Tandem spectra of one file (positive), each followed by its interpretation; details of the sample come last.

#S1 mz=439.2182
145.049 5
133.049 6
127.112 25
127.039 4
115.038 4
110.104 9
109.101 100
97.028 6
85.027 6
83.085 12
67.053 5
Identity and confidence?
Likely formula C19H34O11 ([M+H]+, ion C19H35O11+). Estimated probability 0.73. tR 2.9 min.
Peak formulas, by exact mass: 83.085 = C6H11+ | 97.028 = C5H5O2+ | 109.101 = C8H13+ | 127.039 = C6H7O3+ | 127.112 = C8H15O+ | 133.049 = C5H9O4+ | 145.049 = C6H9O4+

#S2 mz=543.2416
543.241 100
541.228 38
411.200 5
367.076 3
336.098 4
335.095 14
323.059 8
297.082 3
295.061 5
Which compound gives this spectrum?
Likely formula C24H40O12 ([M+Na]+, ion C24H40NaO12+). tR 2.9 min.

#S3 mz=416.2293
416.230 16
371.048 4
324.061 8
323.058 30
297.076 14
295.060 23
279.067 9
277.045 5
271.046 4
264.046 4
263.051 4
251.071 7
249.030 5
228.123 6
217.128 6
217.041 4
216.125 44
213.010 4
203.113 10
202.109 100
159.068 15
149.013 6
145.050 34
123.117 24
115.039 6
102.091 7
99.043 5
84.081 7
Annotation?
Likely formula C20H33NO8 ([M+H]+, ion C20H34NO8+). Estimated probability 0.87. tR 3.0 min.
Peak formulas, by exact mass: 84.081 = C5H10N+ | 99.043 = C5H7O2+ | 102.091 = C5H12NO+ | 115.039 = C5H7O3+ | 123.117 = C9H15+ | 145.050 = C6H9O4+ | 202.109 = C9H16NO4+ | 216.125 = C10H18NO4+ | 228.123 = C11H18NO4+ | 416.230 = C20H34NO8+ precursor
Possible structures for C20H33NO8 [M+H]+ (probability): COC(=O)CCC(=O)OC1CC(C)(C)N(CCOC(=O)CCC(=O)O)C(C)(C)C1 (in silico): 0.21 | none of these: 0.79

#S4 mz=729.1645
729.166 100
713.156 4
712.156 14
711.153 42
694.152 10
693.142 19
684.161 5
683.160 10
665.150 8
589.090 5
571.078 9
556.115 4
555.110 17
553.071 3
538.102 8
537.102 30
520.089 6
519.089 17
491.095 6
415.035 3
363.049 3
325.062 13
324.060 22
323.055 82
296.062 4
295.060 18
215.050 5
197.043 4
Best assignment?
Best ion formula, uncertain: C32H34NaO18+. Estimated probability 0.59. tR 3.0 min.
Peak formulas, by exact mass: 197.043 = C7H10NaO5+ | 519.089 = C25H20NaO11+ | 571.078 = C26H19O15+ | 665.150 = C31H30NaO15+ (loss of CH2O2 + H2O) | 683.160 = C31H32NaO16+ (loss of CH2O2) | 711.153 = C32H32NaO17+ (loss of H2O) | 729.166 = C32H34NaO18+ precursor
Possible structures for C32H34O18 [M+Na]+ (probability): O=C(OC1CC(O)(C(=O)O)CC(O)C1O)C1=Cc2cc(O)c(O)cc2C(c2ccc(O)c(O)c2)C1C(=O)OC1CC(O)(C(=O)O)CC(O)C1O: 0.14 | O=C(C=Cc1cc(O)c2c(c1)C(C(=O)OC1CC(O)(C(=O)O)CC(O)C1O)C(c1ccc(O)c(O)c1)O2)OC1CC(O)(C(=O)O)CC(O)C1O: 0.07 | O=C(C=Cc1cc(O)c2c(c1)C(c1ccc(O)c(O)c1)C(C(=O)OC1CC(O)(C(=O)O)CC(O)C1O)O2)OC1CC(O)(C(=O)O)CC(O)C1O: 0.05 | O=C(C=Cc1cc(O)c(O)c(-c2cc(C=CC(=O)OC3CC(O)(C(=O)O)CC(O)C3O)cc(O)c2O)c1)OC1CC(O)(C(=O)O)CC(O)C1O: 0.04 | O=C(C=Cc1ccc(O)c2c1C(C(=O)OC1CC(O)(C(=O)O)CC(O)C1O)C(c1ccc(O)c(O)c1)O2)OC1CC(O)(C(=O)O)CC(O)C1O: 0.03 | none of these: 0.67

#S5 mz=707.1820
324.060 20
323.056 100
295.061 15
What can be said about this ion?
Best ion formula, uncertain: C32H35O18+. Estimated probability 0.80. tR 3.0 min.
Peak formulas, by exact mass: 295.061 = C17H11O5+ | 323.056 = C18H11O6+

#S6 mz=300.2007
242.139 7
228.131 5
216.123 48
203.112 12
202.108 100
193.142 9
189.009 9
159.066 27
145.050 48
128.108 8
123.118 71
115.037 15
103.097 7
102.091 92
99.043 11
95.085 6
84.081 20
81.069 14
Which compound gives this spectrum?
Reads as magnesium adduct ion (MgC12H31NO4Na+). Estimated probability 0.56. tR 3.0 min.

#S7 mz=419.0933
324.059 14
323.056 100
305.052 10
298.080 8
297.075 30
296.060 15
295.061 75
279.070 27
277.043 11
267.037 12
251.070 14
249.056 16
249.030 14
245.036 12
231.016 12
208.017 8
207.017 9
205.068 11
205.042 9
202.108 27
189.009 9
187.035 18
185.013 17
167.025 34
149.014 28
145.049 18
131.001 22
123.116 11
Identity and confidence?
Reads as metal adduct ion. Estimated probability 0.65. tR 3.0 min.

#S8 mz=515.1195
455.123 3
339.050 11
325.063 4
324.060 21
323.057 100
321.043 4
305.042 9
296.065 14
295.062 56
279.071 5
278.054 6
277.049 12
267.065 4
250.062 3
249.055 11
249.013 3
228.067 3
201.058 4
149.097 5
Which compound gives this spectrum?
Likely formula C25H22O12 ([M+H]+, ion C25H23O12+). Estimated probability 0.80. tR 3.0 min.
Peak formulas, by exact mass: 149.097 = C10H13O+ | 249.055 = C16H9O3+ | 277.049 = C17H9O4+ | 279.071 = C10H15O9+ | 295.062 = C17H11O5+ | 323.057 = C18H11O6+ | 339.050 = C18H11O7+

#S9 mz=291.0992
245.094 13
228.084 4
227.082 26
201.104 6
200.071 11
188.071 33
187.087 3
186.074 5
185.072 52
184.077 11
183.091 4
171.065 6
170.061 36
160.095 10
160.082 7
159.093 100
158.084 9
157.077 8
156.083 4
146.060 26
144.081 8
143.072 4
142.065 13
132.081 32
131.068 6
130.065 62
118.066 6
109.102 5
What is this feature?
[M+H]+ of C14H14N2O5; best candidate, uncertain: Malonyltryptophan, O=C(O)CC(=O)NC(Cc1c[nH]c2ccccc12)C(=O)O. Estimated probability 0.67. tR 3.1 min.
Peak formulas, by exact mass: 118.066 = C8H8N+ | 130.065 = C9H8N+ | 132.081 = C9H10N+ | 142.065 = C10H8N+ | 144.081 = C10H10N+ | 146.060 = C9H8NO+ | 157.077 = C10H9N2+ | 159.093 = C10H11N2+ | 170.061 = C11H8NO+ | 184.077 = C12H10NO+ | 185.072 = C11H9N2O+ | 188.071 = C11H10NO2+ | 200.071 = C12H10NO2+ (loss of C2H5NO3) | 201.104 = C12H13N2O+ (loss of C2H2O4) | 227.082 = C13H11N2O2+ (loss of CH2O2 + H2O) | 245.094 = C13H13N2O3+ (loss of CH2O2)
Possible structures for C14H14N2O5 [M+H]+ (probability): Malonyltryptophan, O=C(O)CC(=O)NC(Cc1c[nH]c2ccccc12)C(=O)O: 0.67 | none of these: 0.33

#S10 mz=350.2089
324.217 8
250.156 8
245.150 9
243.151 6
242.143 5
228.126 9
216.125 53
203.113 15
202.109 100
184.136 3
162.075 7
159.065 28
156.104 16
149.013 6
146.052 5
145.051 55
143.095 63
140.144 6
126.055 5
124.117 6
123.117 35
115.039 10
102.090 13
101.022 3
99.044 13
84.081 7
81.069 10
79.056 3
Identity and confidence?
Likely formula C18H27N3O4 ([M+H]+, ion C18H28N3O4+). A better scan would help confirm this. Estimated probability 0.78. tR 3.2 min.
Peak formulas, by exact mass: 81.069 = C6H9+ | 84.081 = C5H10N+ | 99.044 = C5H7O2+ | 102.090 = C5H12NO+ | 115.039 = C5H7O3+ | 123.117 = C9H15+ | 126.055 = C6H8NO2+ | 140.144 = C9H18N+ | 145.051 = C6H9O4+ | 156.104 = C8H14NO2+ | 159.065 = C7H11O4+ | 202.109 = C9H16NO4+ | 216.125 = C10H18NO4+ | 243.151 = C15H19N2O+ | 245.150 = C11H21N2O4+ | 250.156 = C13H20N3O2+

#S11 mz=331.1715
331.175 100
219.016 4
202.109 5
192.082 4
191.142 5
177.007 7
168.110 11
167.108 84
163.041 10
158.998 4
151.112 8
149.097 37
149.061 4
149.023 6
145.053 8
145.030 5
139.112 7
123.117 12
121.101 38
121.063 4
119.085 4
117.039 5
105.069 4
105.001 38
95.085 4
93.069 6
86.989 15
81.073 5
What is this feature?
Best ion formula, uncertain: C14H28NaO7+. This ion alone may not settle the call. Estimated probability 0.59. tR 3.3 min.
Peak formulas, by exact mass: 95.085 = C7H11+ | 119.085 = C9H11+ | 121.063 = C6H10NaO+ | 121.101 = C9H13+ | 123.117 = C9H15+ | 139.112 = C9H15O+ | 149.061 = C9H9O2+ | 149.097 = C10H13O+ | 151.112 = C10H15O+ | 167.108 = C10H15O2+ | 331.175 = C14H28NaO7+ precursor

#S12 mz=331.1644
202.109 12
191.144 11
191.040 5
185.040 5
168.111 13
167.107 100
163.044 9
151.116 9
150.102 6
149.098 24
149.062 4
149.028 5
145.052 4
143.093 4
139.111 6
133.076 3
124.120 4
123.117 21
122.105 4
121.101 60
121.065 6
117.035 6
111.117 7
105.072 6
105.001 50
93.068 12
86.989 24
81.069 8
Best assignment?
Best ion formula, uncertain: C18H23N2O4+. The call may need more than this one scan. Estimated probability 0.55. tR 3.3 min.
Peak formulas, by exact mass: 81.069 = C6H9+ | 111.117 = C8H15+ | 121.065 = C8H9O+ | 121.101 = C9H13+ | 123.117 = C9H15+ | 139.111 = C9H15O+ | 149.098 = C10H13O+ | 167.107 = C10H15O2+ | 191.144 = C13H19O+ | 202.109 = C9H16NO4+

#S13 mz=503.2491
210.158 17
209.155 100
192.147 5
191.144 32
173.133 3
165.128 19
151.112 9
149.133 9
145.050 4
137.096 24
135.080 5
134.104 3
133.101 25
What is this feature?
Tentatively CC1=C(C=CC(C)OC2OC(COC3OCC(O)C(O)C3O)C(O)C(O)C2O)C(C)(C)CC(=O)C1 or a related isomer (C24H38O11, [M+H]+). Estimated probability 0.51. tR 3.4 min.
Peak formulas, by exact mass: 133.101 = C10H13+ | 135.080 = C9H11O+ | 137.096 = C9H13O+ | 149.133 = C11H17+ | 151.112 = C10H15O+ | 165.128 = C11H17O+ | 191.144 = C13H19O+ | 209.155 = C13H21O2+
Possible structures for C24H38O11 [M+H]+ (probability): CC1=C(C=CC(C)OC2OC(COC3OCC(O)C(O)C3O)C(O)C(O)C2O)C(C)(C)CC(=O)C1: 0.25 | CC1=CC(=O)CC(C)(C)C1C=CC(C)OC1OC(COC2OC(CO)C(O)C2O)C(O)C(O)C1O: 0.07 | CC1=C(C=CC(C)OC2OC(CO)C(O)C(O)C2OC2OCC(O)(CO)C2O)C(C)(C)CC(=O)C1: 0.05 | 3-Oxo-alpha-ionol 9-[apiosyl-(1->6)-glucoside], CC1=CC(=O)CC(C)(C)C1C=CC(C)OC1OC(COC2OCC(O)(CO)C2O)C(O)C(O)C1O: 0.03 | none of these: 0.60

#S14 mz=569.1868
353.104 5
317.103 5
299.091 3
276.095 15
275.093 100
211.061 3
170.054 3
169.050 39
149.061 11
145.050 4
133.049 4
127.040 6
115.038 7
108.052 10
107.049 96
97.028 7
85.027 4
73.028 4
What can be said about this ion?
Likely formula C26H32O14 ([M+H]+, ion C26H33O14+). Estimated probability 1.00. tR 3.5 min.
Peak formulas, by exact mass: 97.028 = C5H5O2+ | 107.049 = C7H7O+ | 115.038 = C5H7O3+ | 127.040 = C6H7O3+ | 133.049 = C5H9O4+ | 149.061 = C9H9O2+ | 169.050 = C8H9O4+ | 275.093 = C15H15O5+ | 317.103 = C17H17O6+
Possible structures for C26H32O14 [M+H]+ (probability): O=C(CCc1ccc(O)cc1)c1c(O)cc(O)cc1OC1OC(COC2OCC(O)C(O)C2O)C(O)C(O)C1O: 0.30 | Phloretin xylosyl-galactoside, O=C(CCc1ccc(O)cc1)c1c(O)cc(O)cc1OC1OC(CO)C(O)C(O)C1OC1OC(CO)C(O)C1O: 0.04 | none of these: 0.66

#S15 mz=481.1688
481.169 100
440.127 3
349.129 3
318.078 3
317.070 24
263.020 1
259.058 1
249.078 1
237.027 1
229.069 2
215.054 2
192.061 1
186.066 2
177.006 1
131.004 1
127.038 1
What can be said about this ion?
Ion formula C21H30NaO11+; adduct and structure open. A better scan would help confirm this. tR 3.5 min.

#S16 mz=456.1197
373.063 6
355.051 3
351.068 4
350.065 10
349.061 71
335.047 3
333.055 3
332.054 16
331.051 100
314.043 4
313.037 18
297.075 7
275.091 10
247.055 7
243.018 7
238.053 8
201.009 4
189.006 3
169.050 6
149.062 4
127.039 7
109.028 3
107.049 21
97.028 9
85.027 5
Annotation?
No confident match or formula. tR 3.7 min.

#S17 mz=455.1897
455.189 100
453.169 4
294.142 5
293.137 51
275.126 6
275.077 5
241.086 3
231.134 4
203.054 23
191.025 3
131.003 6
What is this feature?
Likely formula C20H32O10 ([M+Na]+, ion C20H32NaO10+). Estimated probability 0.90. tR 3.7 min.
Peak formulas, by exact mass: 275.077 = C11H15O8+ | 275.126 = C14H20NaO4+ | 293.137 = C14H22NaO5+ | 455.189 = C20H32NaO10+ precursor

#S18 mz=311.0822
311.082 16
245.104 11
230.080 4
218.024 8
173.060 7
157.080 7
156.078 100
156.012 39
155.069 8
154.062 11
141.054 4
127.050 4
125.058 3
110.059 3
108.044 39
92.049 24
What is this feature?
Likely Sulfadimethoxine, COc1cc(NS(=O)(=O)c2ccc(N)cc2)nc(OC)n1 (C12H14N4O4S, [M+H]+). Estimated probability 0.79. tR 3.9 min.
Peak formulas, by exact mass: 92.049 = C6H6N+ from *c1ccc(N)cc1 | 108.044 = C6H6NO+ | 154.062 = C6H8N3O2+ from *Nc1cc(OC)nc(OC)n1 | 156.012 = C6H6NO2S+ from *S(=O)(=O)c1ccc(N)cc1 | 156.078 = C6H10N3O2+ from *Nc1cc(OC)nc(OC)n1 | 218.024 = C6H8N3O4S+ from *S(=O)(=O)Nc1cc(OC)nc(OC)n1 | 245.104 = C12H13N4O2+ (loss of H2O2S) | 311.082 = C12H15N4O4S+ precursor
Possible structures for C12H14N4O4S [M+H]+ (probability): Sulfadimethoxine, COc1cc(NS(=O)(=O)c2ccc(N)cc2)nc(OC)n1: 0.79 | sulphamoprine, COc1cc(OC)nc(NS(=O)(=O)c2ccc(N)cc2)n1: 0.09 | Sulfadoxine, COc1ncnc(NS(=O)(=O)c2ccc(N)cc2)c1OC: 0.05 | none of these: 0.07

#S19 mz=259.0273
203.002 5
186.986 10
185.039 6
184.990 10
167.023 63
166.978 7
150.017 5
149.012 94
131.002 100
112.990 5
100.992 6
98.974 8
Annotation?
Reads as metal adduct ion. Estimated probability 0.82. tR 4.0 min.

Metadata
Sample origin: Malus domestica
Instrument: maXis
Study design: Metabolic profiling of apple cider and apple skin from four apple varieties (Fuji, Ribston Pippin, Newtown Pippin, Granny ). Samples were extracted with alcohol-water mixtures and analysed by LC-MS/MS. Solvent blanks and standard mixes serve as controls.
Material: apple cider
Strain: Fuji
MassIVE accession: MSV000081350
